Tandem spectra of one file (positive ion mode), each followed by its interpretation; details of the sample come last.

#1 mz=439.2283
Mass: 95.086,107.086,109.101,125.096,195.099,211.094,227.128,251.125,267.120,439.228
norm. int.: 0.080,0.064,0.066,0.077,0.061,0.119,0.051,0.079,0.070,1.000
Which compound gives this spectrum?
Likely formula C21H36O8 ([M+Na]+, ion C21H36NaO8+). This scan alone may not settle the call. Estimated probability 0.77. Retention time: 255 s.
Assigned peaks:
- m/z 95.086 C7H11+
- m/z 107.086 C8H11+
- m/z 109.101 C8H13+
- m/z 195.099 C9H16NaO3+
- m/z 211.094 C9H16NaO4+
- m/z 227.128 C12H19O4+
- m/z 251.125 C12H20NaO4+
- m/z 267.120 C12H20NaO5+
- m/z 439.228 C21H36NaO8+ (precursor)

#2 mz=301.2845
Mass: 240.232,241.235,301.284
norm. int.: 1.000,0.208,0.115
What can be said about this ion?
Likely lauramidopropyl dimethylamine oxide, CCCCCCCCCCCC(=O)NCCC[N+](C)(C)[O-] or a close isomer (C17H36N2O2, [M+H]+). Estimated probability 0.76. Retention time: 264 s.
Assigned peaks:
- m/z 240.232 C15H30NO+ loss of C2H7NO
- m/z 301.284 C17H37N2O2+ (precursor)
Chance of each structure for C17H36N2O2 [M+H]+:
- 0.76 lauramidopropyl dimethylamine oxide, CCCCCCCCCCCC(=O)NCCC[N+](C)(C)[O-]
- 0.24 not listed

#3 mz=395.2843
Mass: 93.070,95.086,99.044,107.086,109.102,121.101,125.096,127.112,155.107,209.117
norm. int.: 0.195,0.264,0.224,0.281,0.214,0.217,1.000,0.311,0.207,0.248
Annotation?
By mass alone: 155.107 C9H15O2+, 127.112 C8H15O+, 109.102 C8H13+, 107.086 C8H11+, 99.044 C5H7O2+, 95.086 C7H11+, 93.070 C7H9+. No confident formula. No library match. Retention time: 258 s.

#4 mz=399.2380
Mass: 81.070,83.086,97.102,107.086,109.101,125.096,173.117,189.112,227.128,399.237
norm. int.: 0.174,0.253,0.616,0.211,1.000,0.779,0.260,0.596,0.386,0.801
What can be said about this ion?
Likely formula C21H34O7 ([M+H]+, ion C21H35O7+). Estimated probability 0.73. Retention time: 256 s.
Assigned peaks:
- m/z 81.070 C6H9+
- m/z 83.086 C6H11+
- m/z 97.102 C7H13+
- m/z 107.086 C8H11+
- m/z 109.101 C8H13+
- m/z 173.117 C9H17O3+
- m/z 189.112 C9H17O4+
- m/z 227.128 C12H19O4+
- m/z 399.237 C21H35O7+ (precursor)

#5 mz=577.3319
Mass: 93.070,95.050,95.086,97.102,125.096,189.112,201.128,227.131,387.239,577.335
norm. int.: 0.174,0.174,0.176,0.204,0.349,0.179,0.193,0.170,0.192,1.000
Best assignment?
Best ion formula, uncertain: C30H50NaO9+. The call may need more than this one scan. Estimated probability 0.64. Retention time: 255 s.
Assigned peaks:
- m/z 93.070 C7H9+
- m/z 95.050 C6H7O+
- m/z 95.086 C7H11+
- m/z 97.102 C7H13+
- m/z 189.112 C9H17O4+
- m/z 201.128 C14H17O+
- m/z 387.239 C20H35O7+
- m/z 577.335 C30H50NaO9+ (precursor)

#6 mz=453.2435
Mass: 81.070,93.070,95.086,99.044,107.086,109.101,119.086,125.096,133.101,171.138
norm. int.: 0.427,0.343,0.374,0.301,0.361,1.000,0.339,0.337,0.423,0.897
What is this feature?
Best ion formula, uncertain: C22H38NaO8+. Another ion of the same compound would help confirm this. Estimated probability 0.60. Retention time: 274 s.
Assigned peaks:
- m/z 81.070 C6H9+
- m/z 93.070 C7H9+
- m/z 95.086 C7H11+
- m/z 99.044 C5H7O2+
- m/z 107.086 C8H11+
- m/z 109.101 C8H13+
- m/z 119.086 C9H11+
- m/z 133.101 C10H13+
- m/z 171.138 C10H19O2+

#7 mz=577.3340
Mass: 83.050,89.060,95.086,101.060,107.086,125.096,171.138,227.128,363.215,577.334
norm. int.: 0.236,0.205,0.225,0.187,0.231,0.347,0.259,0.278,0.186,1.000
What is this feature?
By mass alone: 107.086 C8H11+, 101.060 C5H9O2+, 95.086 C7H11+, 89.060 C4H9O2+, 83.050 C5H7O+. Often a marker: 89.060 (polyethylene glycol unit); isomers are possible. Ranked ion formulas (unconfirmed): C30H50NaO9+ 0.14. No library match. Retention time: 272 s.

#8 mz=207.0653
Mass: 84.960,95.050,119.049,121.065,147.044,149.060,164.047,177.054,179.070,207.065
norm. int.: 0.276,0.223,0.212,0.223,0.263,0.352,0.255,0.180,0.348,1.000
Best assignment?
Best ion formula, uncertain: C11H11O4+. Estimated probability 0.81. Retention time: 254 s.
Assigned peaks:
- m/z 95.050 C6H7O+
- m/z 119.049 C8H7O+ loss of C3H4O3
- m/z 121.065 C8H9O+ loss of C3H2O3
- m/z 147.044 C9H7O2+ loss of C2H4O2
- m/z 149.060 C9H9O2+ loss of C2H2O2
- m/z 164.047 C9H8O3+•
- m/z 177.054 C10H9O3+ loss of CH2O
- m/z 179.070 C10H11O3+ loss of CO
- m/z 207.065 C11H11O4+ (precursor)

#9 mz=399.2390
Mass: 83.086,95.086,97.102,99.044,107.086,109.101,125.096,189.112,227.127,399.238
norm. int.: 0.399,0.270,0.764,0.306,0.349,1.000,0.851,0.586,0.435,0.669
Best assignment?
Likely formula C21H34O7 ([M+H]+, ion C21H35O7+). Estimated probability 0.71. Retention time: 251 s.
Assigned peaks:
- m/z 83.086 C6H11+
- m/z 95.086 C7H11+
- m/z 97.102 C7H13+
- m/z 99.044 C5H7O2+
- m/z 107.086 C8H11+
- m/z 109.101 C8H13+
- m/z 189.112 C9H17O4+
- m/z 227.127 C12H19O4+
- m/z 399.238 C21H35O7+ (precursor)

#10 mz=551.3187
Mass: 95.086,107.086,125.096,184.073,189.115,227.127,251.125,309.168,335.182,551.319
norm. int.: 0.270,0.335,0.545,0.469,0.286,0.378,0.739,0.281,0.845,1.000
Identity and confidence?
By mass alone: 107.086 C8H11+, 95.086 C7H11+. No confident formula. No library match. Retention time: 260 s.

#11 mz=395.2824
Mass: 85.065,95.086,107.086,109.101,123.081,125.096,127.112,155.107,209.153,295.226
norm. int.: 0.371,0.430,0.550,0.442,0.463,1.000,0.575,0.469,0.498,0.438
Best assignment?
By mass alone: 155.107 C9H15O2+, 127.112 C8H15O+, 109.101 C8H13+, 107.086 C8H11+, 95.086 C7H11+, 85.065 C5H9O+. Ranked ion formulas (unconfirmed): C20H43O5S+ 0.24. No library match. Retention time: 252 s.

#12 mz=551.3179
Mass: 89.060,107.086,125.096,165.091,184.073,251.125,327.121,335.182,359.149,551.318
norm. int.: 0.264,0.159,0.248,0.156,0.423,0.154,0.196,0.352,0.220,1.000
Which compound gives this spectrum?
By mass alone: 107.086 C8H11+, 89.060 C4H9O2+. Often a marker: 89.060 (polyethylene glycol unit); isomers are possible. No confident formula. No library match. Retention time: 246 s.

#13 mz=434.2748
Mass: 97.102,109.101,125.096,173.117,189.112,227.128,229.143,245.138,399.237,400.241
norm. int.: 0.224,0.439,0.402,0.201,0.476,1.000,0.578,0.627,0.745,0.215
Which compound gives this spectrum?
Likely formula C21H36O8 ([M+NH4]+, ion C21H40NO8+). Estimated probability 0.99. Retention time: 262 s.
Assigned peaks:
- m/z 97.102 C7H13+
- m/z 109.101 C8H13+
- m/z 173.117 C9H17O3+
- m/z 189.112 C9H17O4+
- m/z 227.128 C12H19O4+
- m/z 229.143 C12H21O4+
- m/z 245.138 C12H21O5+
- m/z 399.237 C21H35O7+ loss of H2O + NH3

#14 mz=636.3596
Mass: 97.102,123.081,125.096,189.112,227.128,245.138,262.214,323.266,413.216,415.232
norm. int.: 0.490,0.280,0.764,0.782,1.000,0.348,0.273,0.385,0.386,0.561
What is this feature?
Best ion formula, uncertain: C30H54NO13+. Retention time: 263 s.
Assigned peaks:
- m/z 97.102 C7H13+
- m/z 189.112 C9H17O4+
- m/z 227.128 C12H19O4+
- m/z 245.138 C12H21O5+
- m/z 413.216 C21H33O8+
- m/z 415.232 C21H35O8+

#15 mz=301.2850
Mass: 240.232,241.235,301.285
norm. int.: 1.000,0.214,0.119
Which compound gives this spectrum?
Likely lauramidopropyl dimethylamine oxide, CCCCCCCCCCCC(=O)NCCC[N+](C)(C)[O-] or a close isomer (C17H36N2O2, [M+H]+). Estimated probability 0.76. Retention time: 276 s.
Assigned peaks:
- m/z 240.232 C15H30NO+ loss of C2H7NO
- m/z 301.285 C17H37N2O2+ (precursor)
Chance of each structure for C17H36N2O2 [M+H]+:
- 0.76 lauramidopropyl dimethylamine oxide, CCCCCCCCCCCC(=O)NCCC[N+](C)(C)[O-]
- 0.24 not listed

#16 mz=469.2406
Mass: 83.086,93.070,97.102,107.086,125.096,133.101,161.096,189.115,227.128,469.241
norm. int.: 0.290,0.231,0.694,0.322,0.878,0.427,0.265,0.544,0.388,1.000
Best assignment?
Likely formula C22H38O9 ([M+Na]+, ion C22H38NaO9+). This scan alone may not settle the call. Estimated probability 0.84. Retention time: 251 s.
Assigned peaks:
- m/z 83.086 C6H11+
- m/z 93.070 C7H9+
- m/z 97.102 C7H13+
- m/z 107.086 C8H11+
- m/z 133.101 C10H13+
- m/z 161.096 C11H13O+
- m/z 227.128 C12H19O4+
- m/z 469.241 C22H38NaO9+ (precursor)

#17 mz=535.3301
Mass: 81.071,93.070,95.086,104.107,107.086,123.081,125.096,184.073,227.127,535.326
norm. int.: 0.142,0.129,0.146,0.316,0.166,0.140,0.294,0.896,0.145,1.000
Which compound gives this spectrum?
By mass alone: 107.086 C8H11+, 104.107 C5H14NO+, 95.086 C7H11+, 93.070 C7H9+, 81.071 C6H9+. Often a marker: 104.107 (choline); isomers are possible. No confident formula. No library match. Retention time: 279 s.

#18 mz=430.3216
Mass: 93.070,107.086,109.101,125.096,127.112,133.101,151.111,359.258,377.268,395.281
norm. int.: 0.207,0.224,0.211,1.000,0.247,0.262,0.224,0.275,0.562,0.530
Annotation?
By mass alone: 133.101 C10H13+, 127.112 C8H15O+, 109.101 C8H13+, 107.086 C8H11+, 93.070 C7H9+. No confident formula. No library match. Retention time: 257 s.

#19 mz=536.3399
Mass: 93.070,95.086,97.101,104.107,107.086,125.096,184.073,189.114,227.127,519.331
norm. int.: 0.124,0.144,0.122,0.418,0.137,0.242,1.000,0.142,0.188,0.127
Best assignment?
By mass alone: 107.086 C8H11+, 104.107 C5H14NO+, 97.101 C7H13+, 95.086 C7H11+, 93.070 C7H9+. Often a marker: 104.107 (choline); isomers are possible. Ranked ion formulas (unconfirmed): C30H50NO5S+ 0.41. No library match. Retention time: 267 s.

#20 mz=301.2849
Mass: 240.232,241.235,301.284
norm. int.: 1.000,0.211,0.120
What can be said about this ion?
Likely lauramidopropyl dimethylamine oxide, CCCCCCCCCCCC(=O)NCCC[N+](C)(C)[O-] or a close isomer (C17H36N2O2, [M+H]+). Estimated probability 0.76. Retention time: 270 s.
Assigned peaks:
- m/z 240.232 C15H30NO+ loss of C2H7NO
- m/z 301.284 C17H37N2O2+ (precursor)
Chance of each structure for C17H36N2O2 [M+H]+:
- 0.76 lauramidopropyl dimethylamine oxide, CCCCCCCCCCCC(=O)NCCC[N+](C)(C)[O-]
- 0.24 not listed

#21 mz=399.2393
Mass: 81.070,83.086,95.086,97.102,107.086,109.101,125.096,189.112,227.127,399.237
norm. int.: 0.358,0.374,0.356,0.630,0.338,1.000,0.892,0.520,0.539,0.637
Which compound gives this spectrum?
Likely formula C21H34O7 ([M+H]+, ion C21H35O7+). Estimated probability 0.71. Retention time: 267 s.
Assigned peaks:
- m/z 81.070 C6H9+
- m/z 83.086 C6H11+
- m/z 95.086 C7H11+
- m/z 97.102 C7H13+
- m/z 107.086 C8H11+
- m/z 109.101 C8H13+
- m/z 189.112 C9H17O4+
- m/z 227.127 C12H19O4+
- m/z 399.237 C21H35O7+ (precursor)

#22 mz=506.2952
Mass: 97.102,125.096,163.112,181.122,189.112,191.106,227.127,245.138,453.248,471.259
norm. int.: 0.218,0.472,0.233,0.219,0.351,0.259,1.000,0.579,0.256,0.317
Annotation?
Best ion formula, uncertain: C24H44NO10+. Estimated probability 0.88. Retention time: 247 s.
Assigned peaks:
- m/z 97.102 C7H13+
- m/z 163.112 C11H15O+
- m/z 181.122 C11H17O2+
- m/z 189.112 C9H17O4+
- m/z 191.106 C12H15O2+
- m/z 227.127 C12H19O4+
- m/z 245.138 C12H21O5+
- m/z 453.248 C24H37O8+ loss of 2 H2O + NH3
- m/z 471.259 C24H39O9+ loss of H2O + NH3

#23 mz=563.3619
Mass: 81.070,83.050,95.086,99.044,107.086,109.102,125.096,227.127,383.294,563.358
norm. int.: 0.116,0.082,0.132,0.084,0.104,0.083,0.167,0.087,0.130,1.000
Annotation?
By mass alone: 109.102 C8H13+, 107.086 C8H11+, 99.044 C5H7O2+, 95.086 C7H11+, 83.050 C5H7O+, 81.070 C6H9+. No confident formula. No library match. Retention time: 274 s.

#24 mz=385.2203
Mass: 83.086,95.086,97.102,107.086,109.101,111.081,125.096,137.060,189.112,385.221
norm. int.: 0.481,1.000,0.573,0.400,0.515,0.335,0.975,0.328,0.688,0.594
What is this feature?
Best ion formula, uncertain: C20H33O7+. Another ion of the same compound would help confirm this. Estimated probability 0.66. Retention time: 249 s.
Assigned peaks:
- m/z 83.086 C6H11+
- m/z 95.086 C7H11+
- m/z 97.102 C7H13+
- m/z 107.086 C8H11+
- m/z 109.101 C8H13+
- m/z 111.081 C7H11O+
- m/z 137.060 C8H9O2+
- m/z 189.112 C9H17O4+
- m/z 385.221 C20H33O7+ (precursor)

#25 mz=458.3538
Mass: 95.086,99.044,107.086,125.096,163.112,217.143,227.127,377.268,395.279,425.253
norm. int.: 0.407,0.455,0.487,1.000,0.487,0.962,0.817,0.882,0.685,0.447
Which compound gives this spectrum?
By mass alone: 163.112 C11H15O+, 107.086 C8H11+, 99.044 C5H7O2+, 95.086 C7H11+. No confident formula. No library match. Retention time: 255 s.

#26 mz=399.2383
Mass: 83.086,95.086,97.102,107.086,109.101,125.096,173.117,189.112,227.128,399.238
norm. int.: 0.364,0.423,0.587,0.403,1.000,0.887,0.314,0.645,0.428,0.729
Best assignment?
Likely formula C21H34O7 ([M+H]+, ion C21H35O7+). Estimated probability 0.71. Retention time: 273 s.
Assigned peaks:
- m/z 83.086 C6H11+
- m/z 95.086 C7H11+
- m/z 97.102 C7H13+
- m/z 107.086 C8H11+
- m/z 109.101 C8H13+
- m/z 173.117 C9H17O3+
- m/z 189.112 C9H17O4+
- m/z 227.128 C12H19O4+
- m/z 399.238 C21H35O7+ (precursor)

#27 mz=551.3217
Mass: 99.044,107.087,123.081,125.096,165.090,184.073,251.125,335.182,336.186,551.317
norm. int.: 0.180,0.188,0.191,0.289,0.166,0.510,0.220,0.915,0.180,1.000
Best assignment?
By mass alone: 99.044 C5H7O2+. No confident formula. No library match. Retention time: 252 s.

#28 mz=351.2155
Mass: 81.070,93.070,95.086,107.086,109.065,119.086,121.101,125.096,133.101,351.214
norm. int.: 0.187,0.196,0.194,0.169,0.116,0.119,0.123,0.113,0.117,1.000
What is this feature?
Best ion formula, uncertain: C18H32NaO5+. Estimated probability 0.58. Retention time: 275 s.
Assigned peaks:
- m/z 81.070 C6H9+
- m/z 93.070 C7H9+
- m/z 95.086 C7H11+
- m/z 107.086 C8H11+
- m/z 109.065 C7H9O+
- m/z 119.086 C9H11+
- m/z 133.101 C10H13+
- m/z 351.214 C18H32NaO5+ (precursor)

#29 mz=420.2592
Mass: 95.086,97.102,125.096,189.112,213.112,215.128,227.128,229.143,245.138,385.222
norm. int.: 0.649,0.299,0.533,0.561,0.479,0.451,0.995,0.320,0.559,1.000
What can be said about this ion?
Best ion formula, uncertain: C20H38NO8+. Retention time: 247 s.
Assigned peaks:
- m/z 95.086 C7H11+
- m/z 97.102 C7H13+
- m/z 189.112 C9H17O4+
- m/z 213.112 C11H17O4+
- m/z 215.128 C11H19O4+
- m/z 227.128 C12H19O4+
- m/z 229.143 C12H21O4+
- m/z 245.138 C12H21O5+
- m/z 385.222 C20H33O7+ loss of H2O + NH3

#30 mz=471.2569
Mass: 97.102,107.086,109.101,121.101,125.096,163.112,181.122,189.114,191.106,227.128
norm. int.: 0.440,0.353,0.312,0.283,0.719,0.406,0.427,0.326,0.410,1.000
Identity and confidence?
By mass alone: 163.112 C11H15O+, 109.101 C8H13+, 107.086 C8H11+, 97.102 C7H13+. No confident formula. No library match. Retention time: 245 s.

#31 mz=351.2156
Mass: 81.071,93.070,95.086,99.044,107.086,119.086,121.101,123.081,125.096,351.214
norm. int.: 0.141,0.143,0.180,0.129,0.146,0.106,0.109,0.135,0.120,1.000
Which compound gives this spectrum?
Best ion formula, uncertain: C18H32NaO5+. Estimated probability 0.58. Retention time: 254 s.
Assigned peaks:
- m/z 81.071 C6H9+
- m/z 93.070 C7H9+
- m/z 95.086 C7H11+
- m/z 99.044 C5H7O2+
- m/z 107.086 C8H11+
- m/z 119.086 C9H11+
- m/z 351.214 C18H32NaO5+ (precursor)

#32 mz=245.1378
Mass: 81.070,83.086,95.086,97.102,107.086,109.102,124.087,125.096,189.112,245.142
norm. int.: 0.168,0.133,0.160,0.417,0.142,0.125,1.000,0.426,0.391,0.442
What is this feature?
Best ion formula, uncertain: C12H21O5+. Estimated probability 0.67. Retention time: 246 s.
Assigned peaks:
- m/z 81.070 C6H9+
- m/z 83.086 C6H11+
- m/z 95.086 C7H11+
- m/z 97.102 C7H13+
- m/z 107.086 C8H11+
- m/z 109.102 C8H13+
- m/z 189.112 C9H17O4+ loss of C3H4O

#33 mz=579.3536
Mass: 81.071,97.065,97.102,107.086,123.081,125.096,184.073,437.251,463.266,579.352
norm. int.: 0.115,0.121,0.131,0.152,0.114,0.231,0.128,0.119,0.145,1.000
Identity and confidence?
By mass alone: 107.086 C8H11+, 97.102 C7H13+, 97.065 C6H9O+, 81.071 C6H9+. No confident formula. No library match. Retention time: 254 s.

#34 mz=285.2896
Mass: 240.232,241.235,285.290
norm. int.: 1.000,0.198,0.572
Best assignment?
Likely N-[3-(Dimethylamino)propyl]dodecanamide, CCCCCCCCCCCC(=O)NCCCN(C)C or a close isomer (C17H36N2O, [M+H]+). Likely class: Fatty Acyls. Estimated probability 0.90. Retention time: 263 s.
Assigned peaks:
- m/z 240.232 C15H30NO+ loss of C2H7N
- m/z 285.290 C17H37N2O+ (precursor)
Chance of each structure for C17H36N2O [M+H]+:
- 0.90 N-[3-(Dimethylamino)propyl]dodecanamide, CCCCCCCCCCCC(=O)NCCCN(C)C
- 0.10 not listed

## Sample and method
Listed for the study as a whole: Homo sapiens, environmental samples
MS platform: Orbitrap (Q-Exactive)
Study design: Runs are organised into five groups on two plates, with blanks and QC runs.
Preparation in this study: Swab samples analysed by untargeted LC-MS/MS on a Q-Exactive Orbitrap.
Run details: material: swab
